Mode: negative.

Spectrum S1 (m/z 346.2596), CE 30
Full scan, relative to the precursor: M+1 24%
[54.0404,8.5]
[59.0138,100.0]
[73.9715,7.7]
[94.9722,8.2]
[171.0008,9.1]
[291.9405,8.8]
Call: Best ion formula, uncertain: C18H36NO5-. (p = 0.89). Retention 19.3 min.
Peaks:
- m/z 59.0138 C2H3O2-

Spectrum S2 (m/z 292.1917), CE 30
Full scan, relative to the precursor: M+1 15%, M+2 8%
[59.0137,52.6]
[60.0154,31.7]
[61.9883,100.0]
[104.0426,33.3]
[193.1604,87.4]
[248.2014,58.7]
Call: Best ion formula, uncertain: C17H26NO3-. This ion alone may not settle the call. (p = 0.72). Retention 19.3 min.
Peaks:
- m/z 248.2014 C16H26NO- loss of CO2
- m/z 193.1604 C13H21O- loss of C4H5NO2
- m/z 59.0137 C2H3O2-

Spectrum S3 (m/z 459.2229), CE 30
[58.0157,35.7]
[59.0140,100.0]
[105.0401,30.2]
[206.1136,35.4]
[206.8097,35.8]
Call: Best ion formula, uncertain: C22H35O10-. This ion alone may not settle the call. Much of the strong signal is not assigned to this ion. The spectrum may be mixed. Retention 19.4 min.

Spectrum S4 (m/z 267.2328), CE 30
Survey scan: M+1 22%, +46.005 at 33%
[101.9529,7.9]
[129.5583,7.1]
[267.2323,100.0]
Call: Best ion formula, uncertain: C17H31O2-. This ion alone may not settle the call. Retention 19.3 min.

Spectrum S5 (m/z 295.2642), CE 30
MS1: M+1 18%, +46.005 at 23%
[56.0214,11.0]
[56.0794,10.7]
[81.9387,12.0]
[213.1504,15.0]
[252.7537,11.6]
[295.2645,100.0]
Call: Composition C19H35O2-; not identified further. May be an in-source fragment. Retention 19.3 min.

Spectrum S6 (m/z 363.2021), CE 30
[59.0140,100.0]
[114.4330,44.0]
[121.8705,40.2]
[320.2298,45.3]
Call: Best ion formula, uncertain: C17H31O8-. Much of the strong signal is not assigned to this ion. The spectrum may be mixed. Retention 19.3 min.

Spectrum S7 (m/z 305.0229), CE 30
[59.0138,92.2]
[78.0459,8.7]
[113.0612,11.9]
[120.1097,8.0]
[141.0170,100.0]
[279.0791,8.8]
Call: Likely salt cluster ion: C8H12O8Na3-. (p = 0.97) The spectrum may be mixed. Retention 19.4 min.

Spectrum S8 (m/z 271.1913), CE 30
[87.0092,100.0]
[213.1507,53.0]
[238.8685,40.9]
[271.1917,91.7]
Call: Composition C15H27O4-; not identified further. A better scan would help confirm this. (p = 0.96) The spectrum may be mixed. Retention 19.3 min.
Peaks:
- m/z 271.1917 C15H27O4- precursor
- m/z 87.0092 C3H3O3-

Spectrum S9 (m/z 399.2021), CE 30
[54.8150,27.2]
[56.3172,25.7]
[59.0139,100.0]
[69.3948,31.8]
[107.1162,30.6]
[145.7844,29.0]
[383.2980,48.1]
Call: Best ion formula, uncertain: C20H31O8-. Much of the strong signal is not assigned to this ion. The spectrum may be mixed. Retention 19.3 min.

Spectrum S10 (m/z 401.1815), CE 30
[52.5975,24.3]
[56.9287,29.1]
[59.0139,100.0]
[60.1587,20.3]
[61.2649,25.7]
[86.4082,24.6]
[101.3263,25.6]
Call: Composition C19H29O9-; not identified further. A better scan would help confirm this. Much of the strong signal is not assigned to this ion. The spectrum may be mixed. Retention 19.3 min.

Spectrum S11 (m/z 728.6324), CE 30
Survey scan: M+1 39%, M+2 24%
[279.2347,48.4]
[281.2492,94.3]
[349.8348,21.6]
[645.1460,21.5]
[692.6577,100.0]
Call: Likely the lipid Cer 44:1;O3 (C44H87NO4, [M+Cl]-). This ion alone may not settle the call. (p = 0.83). Retention 19.4 min.
Peaks:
- m/z 692.6577 C44H86NO4- loss of HCl
- m/z 281.2492 C18H33O2-

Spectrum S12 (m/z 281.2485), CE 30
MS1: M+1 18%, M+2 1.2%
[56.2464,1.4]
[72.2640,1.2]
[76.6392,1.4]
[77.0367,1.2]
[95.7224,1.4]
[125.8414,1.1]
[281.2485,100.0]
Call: Best ion formula, uncertain: C18H33O2-. A better scan would help confirm this. Retention 19.3 min.

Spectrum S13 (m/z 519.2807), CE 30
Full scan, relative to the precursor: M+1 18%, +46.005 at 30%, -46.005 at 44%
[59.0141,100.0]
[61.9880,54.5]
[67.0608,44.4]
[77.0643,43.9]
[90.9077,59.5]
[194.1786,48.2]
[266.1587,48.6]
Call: Best ion formula, uncertain: C25H43O11-. This ion alone may not settle the call. Much of the strong signal is not assigned to this ion. Retention 19.4 min.

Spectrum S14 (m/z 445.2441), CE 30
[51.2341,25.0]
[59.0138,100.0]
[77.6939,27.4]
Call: Best ion formula, uncertain: C22H37O9-. A better scan would help confirm this. (p = 0.74) The spectrum may be mixed. Retention 19.4 min.
Peaks:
- m/z 59.0138 C2H3O2-

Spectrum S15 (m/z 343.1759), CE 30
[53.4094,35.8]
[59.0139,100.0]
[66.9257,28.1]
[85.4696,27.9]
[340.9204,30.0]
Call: Composition C17H27O7-; not identified further. Much of the strong signal is not assigned to this ion. The spectrum may be mixed. Retention 19.4 min.

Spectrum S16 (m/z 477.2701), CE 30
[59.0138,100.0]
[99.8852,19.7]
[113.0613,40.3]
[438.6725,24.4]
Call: Best ion formula, uncertain: C23H41O10-. This ion alone may not settle the call. (p = 0.83) The spectrum may be mixed. Retention 19.3 min.
Peaks:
- m/z 113.0613 C6H9O2-
- m/z 59.0138 C2H3O2-

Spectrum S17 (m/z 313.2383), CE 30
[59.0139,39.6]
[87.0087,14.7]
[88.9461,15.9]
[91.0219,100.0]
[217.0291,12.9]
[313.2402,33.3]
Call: Best ion formula, uncertain: C18H33O4-. Much of the strong signal is not assigned to this ion. The spectrum may be mixed. Retention 19.3 min.

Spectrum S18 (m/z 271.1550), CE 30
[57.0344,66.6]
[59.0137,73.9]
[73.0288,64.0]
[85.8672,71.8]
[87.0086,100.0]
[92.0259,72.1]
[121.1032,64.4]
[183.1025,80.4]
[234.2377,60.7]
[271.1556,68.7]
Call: Best ion formula, uncertain: C14H23O5-. (p = 0.61) The spectrum may be mixed. Retention 19.3 min.
Peaks:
- m/z 271.1556 C14H23O5- precursor
- m/z 183.1025 C10H15O3- loss of C4H8O2
- m/z 121.1032 C9H13-
- m/z 92.0259 C6H4O-•
- m/z 87.0086 C3H3O3-
- m/z 73.0288 C3H5O2-
- m/z 59.0137 C2H3O2-
- m/z 57.0344 C3H5O-

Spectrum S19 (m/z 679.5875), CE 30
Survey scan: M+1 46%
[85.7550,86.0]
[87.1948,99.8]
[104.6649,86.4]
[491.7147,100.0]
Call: Best ion formula, uncertain: C42H79O6-. A better scan would help confirm this. Retention 19.3 min.

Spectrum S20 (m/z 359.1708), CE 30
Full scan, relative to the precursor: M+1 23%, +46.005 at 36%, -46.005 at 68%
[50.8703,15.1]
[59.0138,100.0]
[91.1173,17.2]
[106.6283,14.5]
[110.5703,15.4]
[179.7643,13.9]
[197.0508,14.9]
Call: Best ion formula, uncertain: C17H27O8-. (p = 0.89). Retention 19.4 min.
Peaks:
- m/z 59.0138 C2H3O2-

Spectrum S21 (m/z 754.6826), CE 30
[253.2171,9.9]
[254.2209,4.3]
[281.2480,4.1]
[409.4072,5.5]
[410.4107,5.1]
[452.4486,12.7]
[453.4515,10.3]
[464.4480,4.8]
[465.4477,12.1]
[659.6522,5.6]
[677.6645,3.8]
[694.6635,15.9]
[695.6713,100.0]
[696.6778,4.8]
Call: Best ion formula, uncertain: C46H90NO6-. What was isolated is the M+2 isotope of that ion. Retention 19.4 min.

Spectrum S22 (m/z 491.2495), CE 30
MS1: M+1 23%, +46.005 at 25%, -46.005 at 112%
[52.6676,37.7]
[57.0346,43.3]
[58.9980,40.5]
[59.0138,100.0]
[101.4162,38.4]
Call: Best ion formula, uncertain: C23H39O11-. This ion alone may not settle the call. (p = 0.84). Retention 19.3 min.
Peaks:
- m/z 59.0138 C2H3O2-
- m/z 57.0346 C3H5O-

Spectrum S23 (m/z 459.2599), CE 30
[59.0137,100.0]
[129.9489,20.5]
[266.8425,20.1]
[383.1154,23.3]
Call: Best ion formula, uncertain: C23H39O9-. A better scan would help confirm this. (p = 0.88) The spectrum may be mixed. Retention 19.3 min.
Peaks:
- m/z 59.0137 C2H3O2-

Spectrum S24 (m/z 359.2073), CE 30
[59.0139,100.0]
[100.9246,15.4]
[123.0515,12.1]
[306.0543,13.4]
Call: Best ion formula, uncertain: C18H31O7-. (p = 0.85) The spectrum may be mixed. Retention 19.3 min.
Peaks:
- m/z 59.0139 C2H3O2-

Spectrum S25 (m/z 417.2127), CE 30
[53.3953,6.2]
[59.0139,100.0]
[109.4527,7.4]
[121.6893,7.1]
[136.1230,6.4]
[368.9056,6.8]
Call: Best ion formula, uncertain: C20H33O9-. (p = 0.54) The spectrum may be mixed. Retention 19.3 min.
Peaks:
- m/z 59.0139 C2H3O2-

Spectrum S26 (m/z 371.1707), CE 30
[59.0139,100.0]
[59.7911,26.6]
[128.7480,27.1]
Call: Composition C18H27O8-; not identified further. A better scan would help confirm this. (p = 0.97) The spectrum may be mixed. Retention 19.4 min.
Peaks:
- m/z 59.0139 C2H3O2-

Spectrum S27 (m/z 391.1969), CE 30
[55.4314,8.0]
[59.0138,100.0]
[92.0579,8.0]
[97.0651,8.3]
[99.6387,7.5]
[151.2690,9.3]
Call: Composition C18H31O9-; not identified further. (p = 0.95) The spectrum may be mixed. Retention 19.3 min.
Peaks:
- m/z 97.0651 C6H9O-
- m/z 59.0138 C2H3O2-

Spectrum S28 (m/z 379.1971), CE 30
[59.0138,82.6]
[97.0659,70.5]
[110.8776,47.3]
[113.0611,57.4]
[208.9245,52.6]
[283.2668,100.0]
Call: Best ion formula, uncertain: C17H31O9-. This ion alone may not settle the call. (p = 0.84) The spectrum may be mixed. Retention 19.3 min.
Peaks:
- m/z 113.0611 C6H9O2-
- m/z 97.0659 C6H9O-
- m/z 59.0138 C2H3O2-

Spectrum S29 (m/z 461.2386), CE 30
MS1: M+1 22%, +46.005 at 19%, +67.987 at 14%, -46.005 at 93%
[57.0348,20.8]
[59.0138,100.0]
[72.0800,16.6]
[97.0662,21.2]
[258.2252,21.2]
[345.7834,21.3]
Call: Best ion formula, uncertain: C22H37O10-. (p = 0.62). Retention 19.4 min.
Peaks:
- m/z 97.0662 C6H9O-
- m/z 59.0138 C2H3O2-
- m/z 57.0348 C3H5O-

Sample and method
Organism or sample type: Caenorhabditis elegans
Acquired on: Thermo Orbitrap ID-X Tribrid
Study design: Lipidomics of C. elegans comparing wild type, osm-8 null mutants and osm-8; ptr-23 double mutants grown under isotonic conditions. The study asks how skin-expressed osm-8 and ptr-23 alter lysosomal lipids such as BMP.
Method: negative mode lipidomics, C18
Genotype: wild type
Medium: NGM plates with OP50, 51 mM NaCl
Material: whole worms (day 1 adults)
Time: day 1 adult
Study: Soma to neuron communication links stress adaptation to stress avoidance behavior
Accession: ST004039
